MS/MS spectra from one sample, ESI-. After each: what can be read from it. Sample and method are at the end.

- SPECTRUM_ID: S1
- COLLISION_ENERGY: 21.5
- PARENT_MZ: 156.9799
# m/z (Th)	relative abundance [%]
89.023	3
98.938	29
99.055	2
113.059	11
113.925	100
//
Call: Likely inorganic or metal-containing ion. RT = 23.2 min

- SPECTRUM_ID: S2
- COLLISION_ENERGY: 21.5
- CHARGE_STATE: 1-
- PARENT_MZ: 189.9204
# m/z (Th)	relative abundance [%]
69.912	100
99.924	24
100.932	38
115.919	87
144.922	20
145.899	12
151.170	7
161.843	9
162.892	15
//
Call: Likely inorganic or metal-containing ion. RT = 23.2 min

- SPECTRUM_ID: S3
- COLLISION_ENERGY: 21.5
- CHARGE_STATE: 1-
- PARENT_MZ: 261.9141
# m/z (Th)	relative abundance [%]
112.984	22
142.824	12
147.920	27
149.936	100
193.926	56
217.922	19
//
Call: Likely inorganic or metal-containing ion. RT = 23.2 min

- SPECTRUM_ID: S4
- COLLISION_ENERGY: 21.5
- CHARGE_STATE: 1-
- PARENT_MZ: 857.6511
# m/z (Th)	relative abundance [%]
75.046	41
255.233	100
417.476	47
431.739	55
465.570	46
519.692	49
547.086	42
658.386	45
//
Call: Tentative composition C52H89O9-. Much of the strong signal is not assigned to this ion. RT = 23.2 min

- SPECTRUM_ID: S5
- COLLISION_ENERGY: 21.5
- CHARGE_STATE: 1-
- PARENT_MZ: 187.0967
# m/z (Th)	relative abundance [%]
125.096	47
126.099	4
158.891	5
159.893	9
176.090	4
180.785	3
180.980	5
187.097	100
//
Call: Likely inorganic or metal-containing ion. A better scan would help confirm this. RT = 23.2 min

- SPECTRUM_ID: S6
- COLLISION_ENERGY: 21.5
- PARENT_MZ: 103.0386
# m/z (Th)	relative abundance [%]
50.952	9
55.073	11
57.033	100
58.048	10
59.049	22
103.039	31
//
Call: Losses from the precursor: CO2 to 59.049, CH2O2 to 57.033. RT = 23.2 min

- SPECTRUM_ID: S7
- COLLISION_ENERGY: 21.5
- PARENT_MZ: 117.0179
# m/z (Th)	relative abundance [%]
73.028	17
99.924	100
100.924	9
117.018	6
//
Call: Likely inorganic or metal-containing ion. The spectrum may be mixed. RT = 23.2 min

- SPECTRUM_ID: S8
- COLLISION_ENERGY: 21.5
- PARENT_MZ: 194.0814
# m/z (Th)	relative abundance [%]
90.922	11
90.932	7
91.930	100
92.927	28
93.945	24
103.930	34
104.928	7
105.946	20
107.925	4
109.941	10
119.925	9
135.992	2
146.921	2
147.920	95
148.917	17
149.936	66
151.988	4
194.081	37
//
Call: Likely inorganic or metal-containing ion. The spectrum may be mixed. RT = 23.2 min

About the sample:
Source: Solanum lycopersicum
MS platform: Thermo Q Exactive Plus Orbitrap
Extract: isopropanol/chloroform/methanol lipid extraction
Method: C30 reversed phase, negative mode
Treatment: hypoxia (48 h waterlogging)
Material: roots
Strain: Moneymaker
Sample: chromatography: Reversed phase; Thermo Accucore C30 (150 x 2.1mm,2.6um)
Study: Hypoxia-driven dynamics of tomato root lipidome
